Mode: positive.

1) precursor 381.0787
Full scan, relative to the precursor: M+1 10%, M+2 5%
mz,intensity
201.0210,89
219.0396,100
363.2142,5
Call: Ranked ion formulas (unconfirmed): C13H21N2O7S2+, score 0.50. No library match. Elutes at 13.4 min. Collision energy 35.

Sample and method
Listed for the study as a whole: Petroselinum crispum, blank sample
Acquired on: LTQ-FT (Thermo Fisher Scientific)
Run details: tissue: shoot; cultivar: Paramount; organism: Petroselinum crispum
Data set: LC-MS analysis of parsley
